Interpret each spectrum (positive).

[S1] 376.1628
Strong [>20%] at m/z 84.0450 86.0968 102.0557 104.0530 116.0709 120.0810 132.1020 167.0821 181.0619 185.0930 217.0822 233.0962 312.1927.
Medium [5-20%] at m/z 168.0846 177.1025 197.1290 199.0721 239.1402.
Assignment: Low-mass fragments fit 167.0821 C8H11N2O2+, 132.1020 C6H14NO2+, 120.0810 C8H10N+, 116.0709 C5H10NO2+, 102.0557 C4H8NO2+, 86.0968 C5H12N+, 84.0450 C4H6NO+. Commonly read as 120.0810 (phenylalanine immonium), 86.0968 (leucine or isoleucine immonium), 84.0450 (glutamate or glutamine fragment), though other structures fit. Formula candidates: C17H22N5O5+, score 0.10. RT = 1.0 min

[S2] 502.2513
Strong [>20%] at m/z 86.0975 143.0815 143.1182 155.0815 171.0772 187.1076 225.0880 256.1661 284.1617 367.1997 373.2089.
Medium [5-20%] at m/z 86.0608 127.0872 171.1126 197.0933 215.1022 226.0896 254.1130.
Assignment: Precursor loses C5H7NO3 to 373.2089. Low-mass fragments fit 171.0772 C7H11N2O3+, 155.0815 C7H11N2O2+, 143.1182 C7H15N2O+, 143.0815 C6H11N2O2+, 127.0872 C6H11N2O+, 86.0608 C4H8NO+. RT = 1.0 min

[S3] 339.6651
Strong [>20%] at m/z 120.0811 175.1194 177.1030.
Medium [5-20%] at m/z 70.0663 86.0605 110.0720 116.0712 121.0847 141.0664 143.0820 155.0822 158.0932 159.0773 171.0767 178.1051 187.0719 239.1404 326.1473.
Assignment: Low-mass fragments fit 120.0811 C8H10N+, 116.0712 C5H10NO2+, 86.0605 C4H8NO+. Commonly read as 120.0811 (phenylalanine immonium), though other structures fit. RT = 1.0 min

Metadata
Species: Bacteroides thetaiotaomicron
Instrument: impact HD
Sample: treatment: reference chemical compound mix; setting: anaerobic; strain: VPI-5482; extract: methanol-water (1:1); time: 48 h; material: bacterial culture; medium: diluted BHI
Study: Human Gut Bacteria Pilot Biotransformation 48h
